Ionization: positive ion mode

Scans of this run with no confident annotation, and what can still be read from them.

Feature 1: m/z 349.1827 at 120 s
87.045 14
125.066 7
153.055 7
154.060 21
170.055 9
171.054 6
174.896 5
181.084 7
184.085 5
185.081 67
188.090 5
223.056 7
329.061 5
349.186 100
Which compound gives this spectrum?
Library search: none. Candidate ion formulas, none certain: C14H30NaO8+ 0.08. Low-mass fragments fit 170.055 C6H8N3O3+, 153.055 C8H9O3+.

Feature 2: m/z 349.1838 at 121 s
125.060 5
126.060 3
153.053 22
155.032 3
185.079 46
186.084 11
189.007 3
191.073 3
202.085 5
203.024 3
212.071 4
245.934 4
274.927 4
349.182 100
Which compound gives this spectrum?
[M+Na]+ of C14H30O8; best candidate, uncertain: heptaethylene glycol, OCCOCCOCCOCCOCCOCCOCCO. Another ion of the same compound would help confirm this. Estimated probability 0.52.
Annotated peaks: 185.079 C7H14NaO4+; 349.182 C14H30NaO8+ precursor

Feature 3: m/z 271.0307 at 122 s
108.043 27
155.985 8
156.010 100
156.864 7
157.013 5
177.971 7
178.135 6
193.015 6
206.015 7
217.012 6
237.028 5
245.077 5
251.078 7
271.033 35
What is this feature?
[M+H]+ of C9H10N4O2S2; best candidate, uncertain: sulfamethizole, Cc1nnc(NS(=O)(=O)c2ccc(N)cc2)s1. A better scan would help confirm this. Estimated probability 0.54.
Annotated peaks: 108.043 C4H4N4+•; 156.010 C4H4N4OS+•; 271.033 C9H11N4O2S2+ precursor
Chance of each structure for C9H10N4O2S2 [M+H]+: sulfamethizole, Cc1nnc(NS(=O)(=O)c2ccc(N)cc2)s1: 0.54; other: 0.46

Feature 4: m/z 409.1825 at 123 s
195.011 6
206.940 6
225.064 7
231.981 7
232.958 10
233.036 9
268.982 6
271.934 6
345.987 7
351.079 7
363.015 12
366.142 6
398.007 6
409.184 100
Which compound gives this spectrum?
Tentative composition C19H30NaO8+. Another ion of the same compound would help confirm this.

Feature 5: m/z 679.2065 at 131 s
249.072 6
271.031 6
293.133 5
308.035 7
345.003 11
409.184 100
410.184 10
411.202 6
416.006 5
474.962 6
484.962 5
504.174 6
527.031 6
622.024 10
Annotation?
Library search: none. Candidate ion formulas, none certain: C22H40N4O18P+ 0.13.

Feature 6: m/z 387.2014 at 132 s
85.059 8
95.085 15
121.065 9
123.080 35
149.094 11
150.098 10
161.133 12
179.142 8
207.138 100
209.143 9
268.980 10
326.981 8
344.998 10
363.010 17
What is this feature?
Ion C19H31O8+, likely [M+H]+ of C19H30O8; structure open. Estimated probability 0.82.
Annotated peaks: 95.085 C7H11+; 121.065 C8H9O+; 123.080 C8H11O+; 207.138 C13H19O2+

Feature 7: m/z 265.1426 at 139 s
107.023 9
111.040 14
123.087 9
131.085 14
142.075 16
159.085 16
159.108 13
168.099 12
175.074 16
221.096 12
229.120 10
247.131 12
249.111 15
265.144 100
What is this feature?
Tentative composition C15H21O4+.

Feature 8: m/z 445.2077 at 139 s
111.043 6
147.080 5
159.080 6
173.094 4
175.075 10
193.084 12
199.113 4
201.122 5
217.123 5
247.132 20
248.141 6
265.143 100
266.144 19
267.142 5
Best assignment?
Tentatively dihydrophaseic acid 4-O-glucoside, CC(C=CC1(O)C2(C)COC1(C)CC(OC1OC(CO)C(O)C(O)C1O)C2)=CC(=O)O or a related isomer (C21H32O10, [M+H]+). Class: Prenol lipids. Estimated probability 0.69.
Annotated peaks: 111.043 C6H7O2+; 147.080 C10H11O+; 159.080 C11H11O+; 175.075 C11H11O2+; 247.132 C15H19O3+; 265.143 C15H21O4+; 267.142 C11H23O7+
Chance of each structure for C21H32O10 [M+H]+: dihydrophaseic acid 4-O-glucoside, CC(C=CC1(O)C2(C)COC1(C)CC(OC1OC(CO)C(O)C(O)C1O)C2)=CC(=O)O: 0.69; CC1C2(OC3OC(CO)C(O)C(O)C3O)CC34CC(=O)OC3(CC(O)C4C)C1(C)CO2: 0.09; other: 0.22

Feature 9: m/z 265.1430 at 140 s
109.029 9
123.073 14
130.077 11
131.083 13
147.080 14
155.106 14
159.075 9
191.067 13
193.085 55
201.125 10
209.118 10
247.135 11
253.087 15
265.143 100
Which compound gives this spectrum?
Ion formula C15H21O4+; adduct and structure open.

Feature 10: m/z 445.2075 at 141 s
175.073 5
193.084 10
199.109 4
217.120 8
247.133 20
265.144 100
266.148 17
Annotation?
Tentatively dihydrophaseic acid 4-O-glucoside, CC(C=CC1(O)C2(C)COC1(C)CC(OC1OC(CO)C(O)C(O)C1O)C2)=CC(=O)O or a related isomer (C21H32O10, [M+H]+). A better scan would help confirm this. Estimated probability 0.54.
Annotated peaks: 247.133 C15H19O3+; 265.144 C15H21O4+
Chance of each structure for C21H32O10 [M+H]+: dihydrophaseic acid 4-O-glucoside, CC(C=CC1(O)C2(C)COC1(C)CC(OC1OC(CO)C(O)C(O)C1O)C2)=CC(=O)O: 0.46; other: 0.54

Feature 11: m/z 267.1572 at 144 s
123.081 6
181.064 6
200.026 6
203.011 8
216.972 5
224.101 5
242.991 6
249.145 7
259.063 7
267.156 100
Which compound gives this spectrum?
Tentative composition C13H24NaO4+. A better scan would help confirm this.

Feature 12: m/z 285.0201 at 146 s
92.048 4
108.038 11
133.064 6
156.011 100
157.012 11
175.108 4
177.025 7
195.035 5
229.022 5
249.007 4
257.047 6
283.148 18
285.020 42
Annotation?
[M+H]+ of C10H9ClN4O2S; best candidate, uncertain: Sulfachloropyridazine, Nc1ccc(S(=O)(=O)Nc2ccc(Cl)nn2)cc1. A better scan would help confirm this. Estimated probability 0.52.
Annotated peaks: 156.011 C6H6NO2S+; 285.020 C10H10ClN4O2S+ precursor
Chance of each structure for C10H9ClN4O2S [M+H]+: Sulfachloropyridazine, Nc1ccc(S(=O)(=O)Nc2ccc(Cl)nn2)cc1: 0.52; Sulfaclozine, Nc1ccc(S(=O)(=O)Nc2cncc(Cl)n2)cc1: 0.23; other: 0.25

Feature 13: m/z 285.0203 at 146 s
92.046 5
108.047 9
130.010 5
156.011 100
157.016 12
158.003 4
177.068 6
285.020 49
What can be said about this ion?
[M+H]+ of C10H9ClN4O2S; best candidate, uncertain: Sulfachloropyridazine, Nc1ccc(S(=O)(=O)Nc2ccc(Cl)nn2)cc1. Class: Benzene and substituted derivatives. A better scan would help confirm this. Estimated probability 0.54.
Annotated peaks: 156.011 C6H6NO2S+; 285.020 C10H10ClN4O2S+ precursor
Chance of each structure for C10H9ClN4O2S [M+H]+: Sulfachloropyridazine, Nc1ccc(S(=O)(=O)Nc2ccc(Cl)nn2)cc1: 0.54; Sulfaclozine, Nc1ccc(S(=O)(=O)Nc2cncc(Cl)n2)cc1: 0.33; sulfachlorpyrazine, Nc1ccc(S(=O)(=O)Nc2cnc(Cl)cn2)cc1: 0.03; other: 0.10

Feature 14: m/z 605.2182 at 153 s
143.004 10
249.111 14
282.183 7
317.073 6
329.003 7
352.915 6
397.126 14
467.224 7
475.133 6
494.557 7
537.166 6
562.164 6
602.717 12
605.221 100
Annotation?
Ion formula C28H38NaO13+; adduct and structure open. A better scan would help confirm this.

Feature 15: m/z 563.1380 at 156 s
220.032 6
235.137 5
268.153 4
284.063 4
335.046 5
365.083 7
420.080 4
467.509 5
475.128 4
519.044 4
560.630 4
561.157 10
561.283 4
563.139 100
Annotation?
Tentative composition C24H28NaO14+. A better scan would help confirm this.

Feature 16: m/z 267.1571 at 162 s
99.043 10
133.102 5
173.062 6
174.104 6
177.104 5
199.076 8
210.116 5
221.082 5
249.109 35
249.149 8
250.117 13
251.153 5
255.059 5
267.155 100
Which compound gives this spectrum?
Tentative composition C13H24NaO4+. A better scan would help confirm this.

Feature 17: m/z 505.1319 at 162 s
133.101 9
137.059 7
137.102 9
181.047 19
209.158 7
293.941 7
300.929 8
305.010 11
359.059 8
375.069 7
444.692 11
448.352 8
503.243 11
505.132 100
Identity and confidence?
Tentative composition C22H26NaO12+.

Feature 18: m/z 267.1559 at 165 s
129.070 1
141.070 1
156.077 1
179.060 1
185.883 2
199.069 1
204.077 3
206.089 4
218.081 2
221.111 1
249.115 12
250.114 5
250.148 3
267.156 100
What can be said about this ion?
Tentative composition C13H24NaO4+. A better scan would help confirm this.

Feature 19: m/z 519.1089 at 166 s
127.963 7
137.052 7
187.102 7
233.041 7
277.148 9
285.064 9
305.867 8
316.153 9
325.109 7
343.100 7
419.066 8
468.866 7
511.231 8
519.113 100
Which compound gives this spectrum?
Tentative composition C22H24NaO13+. A better scan would help confirm this.

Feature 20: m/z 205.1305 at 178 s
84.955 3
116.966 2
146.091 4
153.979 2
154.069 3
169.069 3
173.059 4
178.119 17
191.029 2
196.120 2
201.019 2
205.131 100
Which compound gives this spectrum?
Tentative composition C10H18N2NaO+. A better scan would help confirm this.

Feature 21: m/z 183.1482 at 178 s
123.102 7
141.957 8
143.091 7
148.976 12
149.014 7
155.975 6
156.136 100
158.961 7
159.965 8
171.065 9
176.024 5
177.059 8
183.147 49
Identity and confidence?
Tentative composition C10H19N2O+. A better scan would help confirm this. Much of the strong signal is not assigned to this ion.

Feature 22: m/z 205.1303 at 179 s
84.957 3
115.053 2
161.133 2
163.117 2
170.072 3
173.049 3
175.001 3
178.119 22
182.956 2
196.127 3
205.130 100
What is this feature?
Tentative composition C10H18N2NaO+. A better scan would help confirm this.

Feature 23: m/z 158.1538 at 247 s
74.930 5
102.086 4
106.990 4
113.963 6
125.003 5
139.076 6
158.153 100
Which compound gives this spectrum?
Tentative composition C9H20NO+.

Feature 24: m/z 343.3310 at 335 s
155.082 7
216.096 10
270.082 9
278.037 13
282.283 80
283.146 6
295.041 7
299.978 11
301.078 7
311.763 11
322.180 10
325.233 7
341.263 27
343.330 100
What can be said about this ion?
Ion formula C20H43N2O2+; adduct and structure open. A better scan would help confirm this. Much of the strong signal is not assigned to this ion.

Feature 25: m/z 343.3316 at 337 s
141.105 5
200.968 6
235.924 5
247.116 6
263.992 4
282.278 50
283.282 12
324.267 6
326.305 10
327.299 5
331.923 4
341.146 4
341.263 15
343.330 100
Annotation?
Tentative composition C20H43N2O2+. Estimated probability 0.84.
Annotated peaks: 282.278 C18H36NO+ (C2H7NO lost); 326.305 C20H40NO2+ (NH3 lost); 327.299 C19H39N2O2+ (CH4 lost); 343.330 C20H43N2O2+ precursor
Chance of each structure for C20H42N2O2 [M+H]+: N-[2-(2-hydroxyethylamino)ethyl]hexadecanamide, CCCCCCCCCCCCCCCC(=O)NCCNCCO: 0.26; 2-(hexadecanoylamino)-N,N-dimethylethanamine oxide, CCCCCCCCCCCCCCCC(=O)NCC[N+](C)(C)[O-]: 0.03; N-[2-(2-aminoethoxy)ethyl]-2-hexyldecanamide, CCCCCCCCC(CCCCCC)C(=O)NCCOCCN: 0.03; N-dodecyl-6-(2-hydroxyethylamino)hexanamide, CCCCCCCCCCCCNC(=O)CCCCCNCCO: 0.03; other: 0.65

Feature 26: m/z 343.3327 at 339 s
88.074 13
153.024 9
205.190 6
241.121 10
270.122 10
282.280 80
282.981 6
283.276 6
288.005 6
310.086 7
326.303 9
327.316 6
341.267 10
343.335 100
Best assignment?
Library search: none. Candidate ion formulas, none certain: C20H43N2O2+ 0.11.

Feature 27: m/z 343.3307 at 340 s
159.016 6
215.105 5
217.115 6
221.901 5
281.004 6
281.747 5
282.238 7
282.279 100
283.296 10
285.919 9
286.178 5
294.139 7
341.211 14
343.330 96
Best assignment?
Tentative composition C20H43N2O2+. A better scan would help confirm this. Estimated probability 0.82.
Annotated peaks: 282.279 C18H36NO+ (C2H7NO lost); 343.330 C20H43N2O2+ precursor
Chance of each structure for C20H42N2O2 [M+H]+: N-[2-(2-hydroxyethylamino)ethyl]hexadecanamide, CCCCCCCCCCCCCCCC(=O)NCCNCCO: 0.15; N-(2-aminoethyl)-12-hydroxyoctadecanamide, CCCCCCC(O)CCCCCCCCCCC(=O)NCCN: 0.06; N-dodecyl-6-(2-hydroxyethylamino)hexanamide, CCCCCCCCCCCCNC(=O)CCCCCNCCO: 0.04; 2-(hexadecanoylamino)-N,N-dimethylethanamine oxide, CCCCCCCCCCCCCCCC(=O)NCC[N+](C)(C)[O-]: 0.03; other: 0.72

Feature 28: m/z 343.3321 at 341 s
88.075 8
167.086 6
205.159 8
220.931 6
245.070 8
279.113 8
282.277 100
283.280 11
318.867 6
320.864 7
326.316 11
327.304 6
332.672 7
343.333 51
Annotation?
Tentative composition C20H43N2O2+.

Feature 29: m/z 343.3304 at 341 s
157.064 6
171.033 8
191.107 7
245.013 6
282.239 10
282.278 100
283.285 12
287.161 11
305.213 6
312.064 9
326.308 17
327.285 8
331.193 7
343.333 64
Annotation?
Tentative composition C20H43N2O2+. A better scan would help confirm this. Estimated probability 0.81.
Annotated peaks: 282.278 C18H36NO+ (C2H7NO lost); 343.333 C20H43N2O2+ precursor
Chance of each structure for C20H42N2O2 [M+H]+: N-[2-(2-hydroxyethylamino)ethyl]hexadecanamide, CCCCCCCCCCCCCCCC(=O)NCCNCCO: 0.15; N-(2-aminoethyl)-12-hydroxyoctadecanamide, CCCCCCC(O)CCCCCCCCCCC(=O)NCCN: 0.06; N-dodecyl-6-(2-hydroxyethylamino)hexanamide, CCCCCCCCCCCCNC(=O)CCCCCNCCO: 0.04; 2-(hexadecanoylamino)-N,N-dimethylethanamine oxide, CCCCCCCCCCCCCCCC(=O)NCC[N+](C)(C)[O-]: 0.03; other: 0.72
